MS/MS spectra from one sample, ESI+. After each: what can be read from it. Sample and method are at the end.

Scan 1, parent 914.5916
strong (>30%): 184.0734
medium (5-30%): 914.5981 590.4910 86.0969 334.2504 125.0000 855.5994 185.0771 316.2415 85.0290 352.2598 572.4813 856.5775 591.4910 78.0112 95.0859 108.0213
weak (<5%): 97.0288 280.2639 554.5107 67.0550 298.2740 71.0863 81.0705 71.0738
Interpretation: Mass differences fit C12H20O10 to 590.4910. By mass alone: 95.0859 C7H11+, 86.0969 C5H12N+, 85.0290 C4H5O2+. No formula scored well. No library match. Eluted at 7.4 min.

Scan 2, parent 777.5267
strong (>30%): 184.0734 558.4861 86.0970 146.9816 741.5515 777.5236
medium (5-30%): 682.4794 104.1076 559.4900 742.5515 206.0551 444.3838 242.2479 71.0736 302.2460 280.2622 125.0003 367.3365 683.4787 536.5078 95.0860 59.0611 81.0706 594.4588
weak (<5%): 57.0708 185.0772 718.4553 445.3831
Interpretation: Mass differences fit HCl to 741.5515. By mass alone: 104.1076 C5H14NO+, 95.0860 C7H11+, 86.0970 C5H12N+, 81.0706 C6H9+, 59.0611 C2H7N2+. Commonly read as 104.1076 (choline), though other structures fit. No formula scored well. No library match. Eluted at 7.4 min.

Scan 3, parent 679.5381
strong (>30%): 558.4645 [C32H65NO4P+] 634.4802 [C34H69NO7P+]
medium (5-30%): 559.4689 526.4385 74.0607 [C3H8NO+] 635.4812 298.2296 78.0112 602.4581 [C33H65NO6P+] 252.2332 [C16H30NO+] 262.2520 [C18H32N+] 118.0500 [C4H8NO3+] 316.2395 69.0706 [C5H9+] 81.0705 [C6H9+] 280.2644 [C18H34NO+] 95.0861 [C7H11+] 57.0707 [C4H9+] 71.0863 [C5H11+] 83.0861 [C6H11+]
weak (<5%): 294.2782 [C19H36NO+] 97.1017 184.0735 424.2804 67.0549 85.1018 55.0550
Interpretation: Ion formula probably C36H76N2O7P+. This ion alone may not settle the call. (p = 0.79). Eluted at 7.4 min.

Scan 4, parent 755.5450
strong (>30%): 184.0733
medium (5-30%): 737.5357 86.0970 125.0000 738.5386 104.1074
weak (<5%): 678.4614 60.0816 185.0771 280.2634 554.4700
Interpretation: Mass differences fit H2O to 737.5357. By mass alone: 104.1074 C5H14NO+, 86.0970 C5H12N+. No formula scored well. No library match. Eluted at 7.4 min.

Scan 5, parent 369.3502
strong (>30%): 369.3513 [C27H45+ (precursor)] 124.0872 81.0705 [C6H9+] 147.1169 [C11H15+] 161.1323 [C12H17+] 95.0860 [C7H11+] 109.1016 [C8H13+]
medium (5-30%): 135.1170 [C10H15+] 175.1482 [C13H19+] 83.0861 [C6H11+] 69.0705 [C5H9+] 149.1322 [C11H17+] 133.1012 [C10H13+] 105.0702 [C8H9+] 97.1016 [C7H13+] 123.1170 [C9H15+] 121.1013 [C9H13+] 93.0705 [C7H9+] 71.0861 [C5H11+] 107.0860 [C8H11+] 119.0856 [C9H11+] 67.0549 [C5H7+] 189.1642 [C14H21+] 57.0707 [C4H9+] 215.1792 [C16H23+] 243.2108 [C18H27+] 259.2416 [C19H31+] 184.0735
Interpretation: Composition C27H45+; not identified further. (p = 1.00). Eluted at 7.4 min.
Possible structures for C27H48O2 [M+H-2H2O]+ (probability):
  0.14 5-beta-cholestan-3-beta,6-beta-diol, CC(C)CCCC(C)C1CCC2C3CC(O)C4CC(O)CCC4(C)C3CCC12C
  0.86 other

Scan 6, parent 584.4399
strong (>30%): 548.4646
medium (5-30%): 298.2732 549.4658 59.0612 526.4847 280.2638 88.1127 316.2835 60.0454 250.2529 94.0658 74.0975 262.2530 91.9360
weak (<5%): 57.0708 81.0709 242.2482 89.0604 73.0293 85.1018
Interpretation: Mass differences fit HCl to 548.4646. By mass alone: 94.0658 C6H8N+, 88.1127 C5H14N+, 74.0975 C4H12N+, 60.0454 C2H6NO+, 59.0612 C2H7N2+. No formula scored well. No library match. Eluted at 7.4 min.

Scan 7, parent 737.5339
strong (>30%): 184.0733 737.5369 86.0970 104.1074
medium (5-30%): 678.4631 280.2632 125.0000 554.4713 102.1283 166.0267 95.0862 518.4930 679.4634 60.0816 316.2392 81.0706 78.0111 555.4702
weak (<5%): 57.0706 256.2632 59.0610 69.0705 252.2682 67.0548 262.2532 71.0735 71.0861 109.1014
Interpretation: Mass differences fit C3H9N to 678.4631. By mass alone: 104.1074 C5H14NO+, 102.1283 C6H16N+, 95.0862 C7H11+, 86.0970 C5H12N+, 81.0706 C6H9+, 60.0816 C3H10N+. Commonly read as 104.1074 (choline), though other structures fit. No formula scored well. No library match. Eluted at 7.5 min.

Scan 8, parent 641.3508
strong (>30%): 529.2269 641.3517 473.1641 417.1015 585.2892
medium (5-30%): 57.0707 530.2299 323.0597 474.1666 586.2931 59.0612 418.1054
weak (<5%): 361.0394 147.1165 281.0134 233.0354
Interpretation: Mass differences fit C4H8 to 585.2892. By mass alone: 59.0612 C2H7N2+, 57.0707 C4H9+. No formula scored well. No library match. Eluted at 7.5 min.

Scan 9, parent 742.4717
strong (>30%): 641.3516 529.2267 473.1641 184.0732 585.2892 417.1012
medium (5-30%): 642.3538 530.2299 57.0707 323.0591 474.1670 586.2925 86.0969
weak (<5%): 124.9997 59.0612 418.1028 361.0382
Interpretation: By mass alone: 86.0969 C5H12N+, 57.0707 C4H9+. No formula scored well. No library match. Eluted at 7.5 min.

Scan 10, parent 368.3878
strong (>30%): 368.3882 [C24H50NO+ (precursor)]
medium (5-30%): 60.0452 [C2H6NO+] 57.0707 [C4H9+]
weak (<5%): 71.0862 [C5H11+] 81.0704 [C6H9+] 147.1169 95.0859 [C7H11+] 161.1322 109.1014 [C8H13+] 135.1168 [C10H15+] 85.1019 [C6H13+] 83.0862 [C6H11+] 159.1169 133.1016 175.1480 107.0861 [C8H11+] 105.0703 88.1125 [C5H14N+] 121.1014 [C9H13+] 145.1013 67.0549 [C5H7+] 149.1323 [C11H17+] 69.0707 [C5H9+] 119.0857 97.1016 [C7H13+] 59.0611 123.1169 [C9H15+] 173.1319
Interpretation: C24H50NO+; most likely C24H49NO as [M+H]+. No structure assigned. (p = 0.86). Eluted at 7.5 min.
Possible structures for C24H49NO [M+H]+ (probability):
  0.18 N-docosylacetamide, CCCCCCCCCCCCCCCCCCCCCCNC(C)=O
  0.82 other

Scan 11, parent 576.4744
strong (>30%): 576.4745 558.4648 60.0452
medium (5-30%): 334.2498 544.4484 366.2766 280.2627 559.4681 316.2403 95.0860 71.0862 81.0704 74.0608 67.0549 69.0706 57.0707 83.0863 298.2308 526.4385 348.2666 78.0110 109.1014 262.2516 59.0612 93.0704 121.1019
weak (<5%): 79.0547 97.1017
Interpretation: Mass differences fit H2O to 558.4648, CH4O to 544.4484. By mass alone: 121.1019 C9H13+, 109.1014 C8H13+, 97.1017 C7H13+, 95.0860 C7H11+, 93.0704 C7H9+, 83.0863 C6H11+, 81.0704 C6H9+, 79.0547 C6H7+, 74.0608 C3H8NO+, 71.0862 C5H11+, 69.0706 C5H9+, 67.0549 C5H7+, 60.0452 C2H6NO+, 59.0612 C2H7N2+, 57.0707 C4H9+. Ranked ion formulas (unconfirmed): C32H67NO5P+, score 0.41; C34H62N3O4+, score 0.13. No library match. Eluted at 7.5 min.

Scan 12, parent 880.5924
strong (>30%): 184.0734 603.5345 [C39H71O4+]
medium (5-30%): 86.0970 125.0001 [C2H6O4P+] 95.0860 [C7H11+] 185.0769 604.5376 81.0706 [C6H9+] 67.0550 [C5H7+]
weak (<5%): 109.1015 [C8H13+] 71.0862 69.0707 85.1018 93.0705 83.0862 123.1172
Interpretation: Ion formula probably C45H87NO13P+. Class: Glycerophospholipids. This scan alone may not settle the call. (p = 0.90). Eluted at 7.6 min.

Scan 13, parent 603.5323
strong (>30%): 603.5345 [C39H71O4+ (precursor)] 81.0705 [C6H9+] 95.0860 [C7H11+] 67.0549 [C5H7+]
medium (5-30%): 71.0861 [C5H11+] 57.0706 [C4H9+] 69.0706 [C5H9+] 109.1014 [C8H13+] 85.1017 [C6H13+] 79.0549 [C6H7+] 83.0860 [C6H11+] 93.0703 [C7H9+] 123.1169 [C9H15+] 107.0860 [C8H11+] 97.1018 [C7H13+]
weak (<5%): 147.1167 [C11H15+] 121.1011 [C9H13+] 119.0861 [C9H11+] 55.0551 [C4H7+] 91.0544 [C7H7+] 105.0707 [C8H9+] 135.1164 [C10H15+] 110.1058 508.8286 354.0637 277.3197 133.1010 99.0809
Interpretation: Ion formula probably C39H71O4+. Eluted at 7.6 min.

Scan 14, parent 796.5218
strong (>30%): 184.0731 86.0970 [C5H12N+] 796.5253 [C42H80KNO8P+ (precursor)] 162.9557 [C2H5KO4P+]
medium (5-30%): 737.4518 [C39H71KO8P+] 91.9293 124.9997
weak (<5%): 198.0887 495.6017 84.9891 124.0008 431.3918 554.4704 400.8892 165.1991 66.0628
Interpretation: Likely the lipid PC 34:2 (C42H80NO8P, [M+K]+). This ion alone may not settle the call. (p = 0.82). Eluted at 7.6 min.

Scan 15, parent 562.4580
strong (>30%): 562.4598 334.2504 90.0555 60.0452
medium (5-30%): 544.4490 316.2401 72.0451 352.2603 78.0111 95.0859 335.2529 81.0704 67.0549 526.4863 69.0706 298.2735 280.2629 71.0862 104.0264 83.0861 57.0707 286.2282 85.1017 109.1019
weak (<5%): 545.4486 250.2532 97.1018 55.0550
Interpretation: Mass differences fit H2O to 544.4490, HCl to 526.4863. By mass alone: 109.1019 C8H13+, 97.1018 C7H13+, 95.0859 C7H11+, 90.0555 C3H8NO2+, 85.1017 C6H13+, 83.0861 C6H11+, 81.0704 C6H9+, 72.0451 C3H6NO+, 71.0862 C5H11+, 69.0706 C5H9+, 67.0549 C5H7+, 60.0452 C2H6NO+, 57.0707 C4H9+, 55.0550 C4H7+. Ranked ion formulas (unconfirmed): C31H65NO5P+, score 0.41; C33H60N3O4+, score 0.31. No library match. Eluted at 7.7 min.

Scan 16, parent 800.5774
strong (>30%): 361.2736 [C23H37O3+] 502.2931 [C25H45NO7P+]
medium (5-30%): 81.0705 [C6H9+] 67.0550 [C5H7+] 362.2778 91.0548 [C7H7+] 95.0861 [C7H11+] 93.0704 [C7H9+] 79.0549 [C6H7+] 105.0703 [C8H9+] 119.0859 [C9H11+] 184.0735 203.1796 [C15H23+] 133.1013 [C10H13+] 121.1013 [C9H13+] 69.0706 [C5H9+] 107.0860 [C8H11+] 131.0855 [C10H11+] 117.0704 [C9H9+] 129.0549 [C6H9O3+] 109.1016 [C8H13+]
weak (<5%): 503.2957 627.5361 [C41H71O4+] 157.1016 [C12H13+] 97.0654 [C6H9O+] 171.1170 219.1744 269.2259
Interpretation: Ion formula probably C44H83NO9P+. (p = 0.54). Eluted at 7.7 min.

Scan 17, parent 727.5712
strong (>30%): 727.5718 [C39H81N2NaO6P+ (precursor)] 146.9819 [C2H5NaO4P+] 544.5066 86.0971 [C5H12N+] 668.4996 [C36H72NNaO6P+]
medium (5-30%): 545.5104 184.0733 669.5082
weak (<5%): 91.9363 71.0737 522.5266 [C34H68NO2+] 88.1125 [C5H14N+] 59.0612 [C2H7N2+] 586.4946 83.0863 [C6H11+] 95.0864 256.2640 587.4929 582.5352 176.8657 290.8359 81.0705 119.0860 576.1367 121.8647 272.7175 160.1279 195.2521
Interpretation: C39H81N2NaO6P+; most likely C39H81N2O6P as [M+Na]+. No structure assigned. (p = 0.88). Eluted at 7.7 min.

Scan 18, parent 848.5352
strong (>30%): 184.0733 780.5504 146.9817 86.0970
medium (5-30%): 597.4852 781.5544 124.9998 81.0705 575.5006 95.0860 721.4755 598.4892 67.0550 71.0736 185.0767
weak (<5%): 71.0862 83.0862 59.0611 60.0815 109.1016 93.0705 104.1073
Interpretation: By mass alone: 95.0860 C7H11+, 86.0970 C5H12N+, 81.0705 C6H9+, 67.0550 C5H7+. No formula scored well. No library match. Eluted at 7.7 min.

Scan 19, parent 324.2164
strong (>30%): 149.0234 [C8H5O3+]
medium (5-30%): 205.0863 150.0265
weak (<5%): 91.9290
Interpretation: [M+NH4]+ of C18H26O4; a weak lead is 2-O-(3-methylbutyl) 1-O-pentyl benzene-1,2-dicarboxylate, CCCCCOC(=O)c1ccccc1C(=O)OCCC(C)C or something close to it. Class: Benzene and substituted derivatives. (p = 0.51). Eluted at 7.7 min.

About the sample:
Species: Homo sapiens
Material: plasma
Extract: chloroform/methanol (2:1)
Title: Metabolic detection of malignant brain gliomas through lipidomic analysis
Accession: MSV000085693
